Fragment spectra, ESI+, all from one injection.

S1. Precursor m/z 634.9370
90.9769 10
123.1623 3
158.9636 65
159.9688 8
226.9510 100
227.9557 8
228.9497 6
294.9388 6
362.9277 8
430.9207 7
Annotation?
Reads as inorganic or metal-containing ion. Estimated probability 0.80. Elutes at 9.6 min.

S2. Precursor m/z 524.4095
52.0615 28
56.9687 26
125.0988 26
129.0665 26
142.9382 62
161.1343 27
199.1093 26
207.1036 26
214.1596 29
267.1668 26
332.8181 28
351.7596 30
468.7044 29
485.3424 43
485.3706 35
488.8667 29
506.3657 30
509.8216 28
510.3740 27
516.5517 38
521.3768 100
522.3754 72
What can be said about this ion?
Tentative composition C27H59NO6P+. This scan alone may not settle the call. Elutes at 7.6 min.

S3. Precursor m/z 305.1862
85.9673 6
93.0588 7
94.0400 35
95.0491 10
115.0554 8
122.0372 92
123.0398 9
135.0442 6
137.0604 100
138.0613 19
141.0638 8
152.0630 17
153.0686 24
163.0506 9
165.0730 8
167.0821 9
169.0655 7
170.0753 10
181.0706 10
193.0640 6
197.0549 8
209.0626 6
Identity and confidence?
Tentative composition C17H25N2O3+. Estimated probability 0.68. Elutes at 2.6 min.
Structure candidates for C17H24N2O3 [M+H]+, most likely first: COc1cc(C2N3CC4(C)CN2CC(C)(C3)C4O)ccc1O (15%); COc1cccc(C2N3CC4(C)CN2CC(C)(C3)C4O)c1O (4%); other (81%)

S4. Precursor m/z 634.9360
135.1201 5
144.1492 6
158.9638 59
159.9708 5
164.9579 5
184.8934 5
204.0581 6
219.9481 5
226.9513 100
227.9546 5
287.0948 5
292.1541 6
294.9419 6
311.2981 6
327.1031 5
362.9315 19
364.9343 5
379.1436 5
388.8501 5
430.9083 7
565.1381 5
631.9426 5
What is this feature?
Reads as inorganic or metal-containing ion. Estimated probability 0.80. Elutes at 9.6 min.

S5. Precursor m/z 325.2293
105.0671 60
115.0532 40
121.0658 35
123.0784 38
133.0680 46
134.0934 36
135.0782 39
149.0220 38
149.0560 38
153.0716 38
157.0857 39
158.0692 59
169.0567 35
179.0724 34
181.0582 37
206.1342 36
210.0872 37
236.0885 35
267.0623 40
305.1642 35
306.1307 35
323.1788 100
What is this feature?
Tentative composition C21H29N2O+. Elutes at 3.5 min.

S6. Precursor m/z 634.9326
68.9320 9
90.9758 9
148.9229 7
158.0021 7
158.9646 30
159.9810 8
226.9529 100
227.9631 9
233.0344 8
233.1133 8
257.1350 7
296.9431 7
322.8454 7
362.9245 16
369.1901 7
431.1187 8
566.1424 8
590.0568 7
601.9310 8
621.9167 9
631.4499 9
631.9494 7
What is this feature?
Reads as inorganic or metal-containing ion. This scan alone may not settle the call. Estimated probability 0.78. Elutes at 9.5 min.

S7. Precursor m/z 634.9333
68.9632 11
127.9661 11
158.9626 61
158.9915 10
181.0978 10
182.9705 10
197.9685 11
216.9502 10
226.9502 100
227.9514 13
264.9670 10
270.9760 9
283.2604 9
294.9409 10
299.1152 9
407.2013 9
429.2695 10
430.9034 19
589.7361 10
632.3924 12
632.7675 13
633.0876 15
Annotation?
Reads as inorganic or metal-containing ion. Estimated probability 0.65. Elutes at 9.5 min.

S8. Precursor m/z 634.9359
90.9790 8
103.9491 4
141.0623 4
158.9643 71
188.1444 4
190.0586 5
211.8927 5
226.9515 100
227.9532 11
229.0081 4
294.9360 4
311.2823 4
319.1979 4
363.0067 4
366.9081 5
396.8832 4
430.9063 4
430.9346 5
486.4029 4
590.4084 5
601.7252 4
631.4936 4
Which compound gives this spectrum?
Reads as inorganic or metal-containing ion. Estimated probability 0.80. Elutes at 9.6 min.

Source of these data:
Source given for the study: LapTop
Mass spectrometer: maXis
Study design: 47 runs from 96-well plate positions, measured on a maXis instrument.
Data set: LapTop v2
MassIVE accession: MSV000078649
